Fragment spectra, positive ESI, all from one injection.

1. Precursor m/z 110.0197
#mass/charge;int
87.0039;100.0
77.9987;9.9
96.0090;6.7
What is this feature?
Probably not a sample metabolite as such: magnesium adduct ion, MgC2H4N3O+. This scan alone may not settle the call. (p = 0.90). Elutes at 0.5 min.

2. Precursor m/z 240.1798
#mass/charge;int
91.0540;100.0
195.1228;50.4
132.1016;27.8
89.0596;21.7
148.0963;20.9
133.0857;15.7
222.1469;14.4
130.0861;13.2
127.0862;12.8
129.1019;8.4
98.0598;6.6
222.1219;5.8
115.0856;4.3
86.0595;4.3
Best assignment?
C10H26NO5+; most likely C10H22O5 as [M+NH4]+. No structure assigned. Likely class: Organooxygen compounds. This scan alone may not settle the call. (p = 0.88). Elutes at 0.6 min.
Chance of each structure for C10H22O5 [M+NH4]+: 3,6,9,12-Tetraoxatetradecan-1-ol, CCOCCOCCOCCOCCO (0.39) | other (0.61)
Peak assignments: 89.0596 C4H9O2+ | 91.0540 C7H7+ | 195.1228 C8H19O5+ (loss of C2H7N)

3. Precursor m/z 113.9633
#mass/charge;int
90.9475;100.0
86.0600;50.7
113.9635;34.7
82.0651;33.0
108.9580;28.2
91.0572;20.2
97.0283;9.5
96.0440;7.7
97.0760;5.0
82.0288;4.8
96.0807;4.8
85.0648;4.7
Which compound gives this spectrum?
No confident formula. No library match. Elutes at 0.4 min.

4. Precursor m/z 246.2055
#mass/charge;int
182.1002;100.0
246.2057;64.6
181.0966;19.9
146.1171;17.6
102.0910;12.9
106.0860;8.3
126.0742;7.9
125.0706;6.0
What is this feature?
Composition C13H28NO3+; not identified further. Much of the strong signal is not assigned to this ion. Elutes at 0.5 min.

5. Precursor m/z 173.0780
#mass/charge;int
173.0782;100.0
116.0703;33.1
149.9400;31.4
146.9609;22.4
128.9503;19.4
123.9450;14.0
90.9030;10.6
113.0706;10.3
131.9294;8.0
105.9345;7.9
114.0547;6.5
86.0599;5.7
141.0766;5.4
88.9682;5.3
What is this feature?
Likely inorganic or metal-containing ion. This scan alone may not settle the call. (p = 0.78). Elutes at 0.4 min.

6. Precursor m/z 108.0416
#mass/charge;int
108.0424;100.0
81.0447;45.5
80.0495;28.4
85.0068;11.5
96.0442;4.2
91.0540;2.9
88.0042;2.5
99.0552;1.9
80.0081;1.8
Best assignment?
No confident formula. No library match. Elutes at 0.4 min.

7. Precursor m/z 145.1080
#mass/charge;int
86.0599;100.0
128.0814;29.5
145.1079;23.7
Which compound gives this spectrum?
Likely 4-guanidinobutanamide, NC(=O)CCCN=C(N)N (C5H12N4O, [M+H]+). Likely class: Carboxylic acids and derivatives. (p = 0.86). Elutes at 0.3 min.
Chance of each structure for C5H12N4O [M+H]+: 4-guanidinobutanamide, NC(=O)CCCN=C(N)N (0.86) | 4-(hydrazinylmethylideneamino)butanamide, NN=CNCCCC(N)=O (0.04) | other (0.10)
Peak assignments: 86.0599 C4H8NO+ (piece *CCCC(N)=O) | 128.0814 C5H10N3O+ (loss of NH3) | 145.1079 precursor

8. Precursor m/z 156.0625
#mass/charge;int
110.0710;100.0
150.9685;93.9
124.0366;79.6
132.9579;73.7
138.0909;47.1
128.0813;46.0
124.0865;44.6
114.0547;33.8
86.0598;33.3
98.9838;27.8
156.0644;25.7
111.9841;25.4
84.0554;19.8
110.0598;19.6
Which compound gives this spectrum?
Mass differences fit CH4O to 124.0366. Small ions: 114.0547 C5H8NO2+, 86.0598 C4H8NO+. No confident formula. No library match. Elutes at 0.4 min.

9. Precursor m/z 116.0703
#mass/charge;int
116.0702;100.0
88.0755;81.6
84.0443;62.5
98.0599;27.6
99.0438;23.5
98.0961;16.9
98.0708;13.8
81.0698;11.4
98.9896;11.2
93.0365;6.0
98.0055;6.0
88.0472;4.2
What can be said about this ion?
C5H10NO2+; most likely C5H9NO2 as [M+H]+. No structure assigned. (p = 0.79). Elutes at 0.5 min.
Peak assignments: 84.0443 C4H6NO+ (loss of CH4O) | 88.0755 C4H10NO+ (loss of CO) | 98.0599 C5H8NO+ (loss of H2O) | 99.0438 C5H7O2+ (loss of NH3) | 116.0702 precursor

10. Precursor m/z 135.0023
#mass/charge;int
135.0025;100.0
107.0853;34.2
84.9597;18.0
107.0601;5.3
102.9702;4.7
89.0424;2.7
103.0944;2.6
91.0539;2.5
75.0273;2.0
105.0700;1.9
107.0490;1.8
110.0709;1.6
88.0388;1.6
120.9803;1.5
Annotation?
No confident formula. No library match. Elutes at 0.3 min.

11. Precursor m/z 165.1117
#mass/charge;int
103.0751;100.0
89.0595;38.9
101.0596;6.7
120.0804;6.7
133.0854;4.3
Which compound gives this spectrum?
Likely Triethylene glycol monomethyl ether, COCCOCCOCCO (C7H16O4, [M+H]+). Likely class: Organooxygen compounds. (p = 0.85). Elutes at 0.6 min.
Chance of each structure for C7H16O4 [M+H]+: Triethylene glycol monomethyl ether, COCCOCCOCCO (0.85) | other (0.15)
Peak assignments: 89.0595 C4H9O2+ (loss of C3H8O2) | 101.0596 C5H9O2+ (loss of C2H8O2) | 103.0751 C5H11O2+ (piece *CCOCCOC) | 133.0854 C6H13O3+ (loss of CH4O)

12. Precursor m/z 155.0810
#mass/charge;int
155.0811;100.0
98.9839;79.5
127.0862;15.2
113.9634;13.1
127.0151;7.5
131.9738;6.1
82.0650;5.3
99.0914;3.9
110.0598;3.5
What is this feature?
Composition C7H11N2O2+; not identified further. Elutes at 0.4 min.

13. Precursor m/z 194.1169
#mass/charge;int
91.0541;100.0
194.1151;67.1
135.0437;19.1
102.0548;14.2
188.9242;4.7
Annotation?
Mass differences fit C3H9N to 135.0437. Ranked ion formulas (unconfirmed): C11H16NO2+, score 0.70. The first would be C11H15NO2 as [M+H]+. If C11H16NO2+: fragments: 135.0437 C8H7O2+, 102.0548 C4H8NO2+, 91.0541 C7H7+. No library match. Elutes at 0.6 min.

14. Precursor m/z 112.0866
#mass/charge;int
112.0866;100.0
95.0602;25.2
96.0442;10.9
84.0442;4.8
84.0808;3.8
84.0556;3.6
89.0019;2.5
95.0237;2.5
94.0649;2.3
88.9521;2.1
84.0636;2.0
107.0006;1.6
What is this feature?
C5H10N3+; most likely C5H9N3 as [M+H]+. No structure assigned. (p = 0.88). Elutes at 0.4 min.
Chance of each structure for C5H9N3 [M+H]+: 5-imino-3,4-dihydro-2H-pyridin-6-amine, N=C1CCCN=C1N (0.06) | 2,5-dihydropyrrole-1-carboximidamide, N=C(N)N1CC=CC1 (0.04) | other (0.90)
Peak assignments: 84.0556 C3H6N3+ (loss of C2H4) | 95.0602 C5H7N2+ (loss of NH3) | 112.0866 precursor

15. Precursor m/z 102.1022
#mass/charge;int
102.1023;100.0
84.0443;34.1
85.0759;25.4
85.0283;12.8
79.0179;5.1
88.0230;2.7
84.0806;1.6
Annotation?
C4H12N3+; most likely C4H11N3 as [M+H]+. No structure assigned. Elutes at 0.4 min.

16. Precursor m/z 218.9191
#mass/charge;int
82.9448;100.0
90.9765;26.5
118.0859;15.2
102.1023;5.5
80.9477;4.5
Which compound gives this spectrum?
Best ion formula, uncertain: C3HCl2F3NaO2+. (p = 0.58). Elutes at 0.3 min.
Chance of each structure for C3HCl2F3O2 [M+Na]+: dichloromethyl 2,2,2-trifluoroacetate, O=C(OC(Cl)Cl)C(F)(F)F (0.36) | other (0.64)
Peak assignments: 82.9448 CHCl2+

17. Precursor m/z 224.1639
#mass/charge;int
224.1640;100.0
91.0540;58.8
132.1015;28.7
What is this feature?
Best ion formula, uncertain: C13H22NO2+. Likely class: Benzene and substituted derivatives. (p = 0.76). Elutes at 0.6 min.
Chance of each structure for C13H22NO2 [M]+: benzyl-ethyl-bis(2-hydroxyethyl)azanium, CC[N+](CCO)(CCO)Cc1ccccc1 (0.11) | benzyl-[2-(2-hydroxyethoxy)ethyl]-dimethylazanium, C[N+](C)(CCOCCO)Cc1ccccc1 (0.10) | C[N+](CCO)(CCCO)Cc1ccccc1 (in silico) (0.05) | other (0.74)
Peak assignments: 91.0540 C7H7+ | 132.1015 C6H14NO2+ (loss of C7H8) | 224.1640 precursor

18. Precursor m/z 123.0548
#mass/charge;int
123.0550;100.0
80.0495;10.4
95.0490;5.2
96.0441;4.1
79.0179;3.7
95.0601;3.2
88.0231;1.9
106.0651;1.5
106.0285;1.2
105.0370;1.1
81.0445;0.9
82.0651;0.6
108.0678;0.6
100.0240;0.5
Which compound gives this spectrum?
[M+H]+ of C6H6N2O; best candidate, uncertain: Nicotinamide, NC(=O)c1cccnc1. Likely class: Pyridines and derivatives. (p = 0.64). Elutes at 0.4 min.
Chance of each structure for C6H6N2O [M+H]+: Nicotinamide, NC(=O)c1cccnc1 (0.64) | Isonicotinamide, NC(=O)c1ccncc1 (0.08) | other (0.28)
Peak assignments: 79.0179 C5H3O+ (loss of CH4N2) | 80.0495 C5H6N+ (loss of HNCO) | 81.0445 C4H5N2+ (loss of C2H2O) | 95.0601 C5H7N2+ (loss of CO) | 96.0441 C5H6NO+ (loss of HCN) | 106.0285 C6H4NO+ (loss of NH3) | 123.0550 precursor

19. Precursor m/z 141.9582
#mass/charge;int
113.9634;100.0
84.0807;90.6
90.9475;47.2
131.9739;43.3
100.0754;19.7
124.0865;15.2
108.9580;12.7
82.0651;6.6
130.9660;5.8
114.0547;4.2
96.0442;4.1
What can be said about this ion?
Probably not a sample metabolite as such: iron adduct ion, FeC3H4NO2+. (p = 0.97). Elutes at 0.4 min.

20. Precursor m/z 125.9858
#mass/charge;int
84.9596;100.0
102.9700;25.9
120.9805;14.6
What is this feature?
Probably not a sample metabolite as such: calcium adduct ion, CaC3H4NO2+. (p = 0.65). Elutes at 0.4 min.

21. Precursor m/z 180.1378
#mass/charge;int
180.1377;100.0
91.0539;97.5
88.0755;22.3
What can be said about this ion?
Composition C11H18NO+; not identified further. Likely class: Benzene and substituted derivatives. (p = 1.00). Elutes at 0.6 min.
Peak assignments: 88.0755 C4H10NO+ (loss of C7H8) | 91.0539 C7H7+ (loss of C4H11NO) | 180.1377 precursor

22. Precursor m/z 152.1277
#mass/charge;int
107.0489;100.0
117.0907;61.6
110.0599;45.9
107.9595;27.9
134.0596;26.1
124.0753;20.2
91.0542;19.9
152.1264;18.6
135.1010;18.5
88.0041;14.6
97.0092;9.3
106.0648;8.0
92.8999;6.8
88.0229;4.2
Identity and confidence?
Composition C6H18NO3+; not identified further. This scan alone may not settle the call. Elutes at 0.6 min.

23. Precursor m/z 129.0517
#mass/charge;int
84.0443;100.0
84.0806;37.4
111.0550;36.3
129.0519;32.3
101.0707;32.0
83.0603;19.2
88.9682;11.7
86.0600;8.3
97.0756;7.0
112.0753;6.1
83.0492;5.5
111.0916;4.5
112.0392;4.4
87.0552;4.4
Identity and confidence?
Small ions: 84.0443 C4H6NO+, 83.0603 C4H7N2+. Commonly read as 84.0443 (glutamate or glutamine fragment), though other structures fit. No confident formula. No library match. Elutes at 0.4 min.

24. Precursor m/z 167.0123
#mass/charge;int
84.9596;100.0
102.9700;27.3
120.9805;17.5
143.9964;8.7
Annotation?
Likely inorganic or metal-containing ion. (p = 0.80). Elutes at 0.7 min.

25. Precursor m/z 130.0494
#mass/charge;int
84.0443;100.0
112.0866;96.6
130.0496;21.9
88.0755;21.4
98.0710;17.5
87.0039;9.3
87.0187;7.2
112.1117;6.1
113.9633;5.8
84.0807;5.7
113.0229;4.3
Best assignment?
Likely Pyroglutamic acid, O=C1CCC(C(=O)O)N1 (C5H7NO3, [M+H]+). Elutes at 0.4 min.

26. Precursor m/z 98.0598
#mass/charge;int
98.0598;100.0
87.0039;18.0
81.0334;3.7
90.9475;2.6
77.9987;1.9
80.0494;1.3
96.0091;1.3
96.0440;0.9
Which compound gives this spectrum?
Composition C5H8NO+; not identified further. Elutes at 0.5 min.

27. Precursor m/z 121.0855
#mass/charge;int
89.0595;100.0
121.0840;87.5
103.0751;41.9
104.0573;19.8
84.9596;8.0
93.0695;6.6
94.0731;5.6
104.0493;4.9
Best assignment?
Mass differences fit H2O to 103.0751, CH4O to 89.0595. Ranked ion formulas (unconfirmed): C5H13O3+, score 0.93. The first would be C5H12O3 as [M+H]+. If C5H13O3+: fragment formulas: 103.0751 C5H11O2+, 89.0595 C4H9O2+. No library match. Elutes at 0.5 min.

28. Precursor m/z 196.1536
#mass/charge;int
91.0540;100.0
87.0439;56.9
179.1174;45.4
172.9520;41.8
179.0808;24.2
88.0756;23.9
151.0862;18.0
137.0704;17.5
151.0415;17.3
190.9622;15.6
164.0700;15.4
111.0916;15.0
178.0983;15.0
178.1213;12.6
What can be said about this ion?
Best ion formula, uncertain: C8H22NO4+. The call may need more than this one scan. Elutes at 0.4 min.

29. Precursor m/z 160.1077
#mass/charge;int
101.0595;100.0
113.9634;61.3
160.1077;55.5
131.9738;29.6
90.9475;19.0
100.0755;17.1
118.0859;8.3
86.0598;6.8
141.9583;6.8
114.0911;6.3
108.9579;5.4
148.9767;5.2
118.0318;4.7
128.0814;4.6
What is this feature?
C6H14N3O2+; most likely C6H13N3O2 as [M+H]+. No structure assigned. This scan alone may not settle the call. (p = 0.87). Elutes at 0.5 min.
Chance of each structure for C6H13N3O2 [M+H]+: delta-guanidinovaleric acid, N=C(N)NCCCCC(=O)O (0.40) | other (0.60)
Peak assignments: 86.0598 C4H8NO+ (loss of C2H6N2O) | 100.0755 C5H10NO+ (loss of CH4N2O) | 101.0595 C5H9O2+ (loss of CH5N3) | 118.0859 C5H12NO2+ (loss of CH2N2) | 128.0814 C5H10N3O+ (loss of CH4O) | 160.1077 precursor

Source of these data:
Source: Homo sapiens
Acquired on: Q Exactive
Study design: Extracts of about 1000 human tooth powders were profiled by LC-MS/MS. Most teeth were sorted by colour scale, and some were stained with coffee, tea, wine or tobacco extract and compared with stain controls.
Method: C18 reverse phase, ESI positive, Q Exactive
Extract: methanol-water (1:1)
Clinical group: no disease reported
Material: tooth powder
Dataset: phase2 1000 teeth
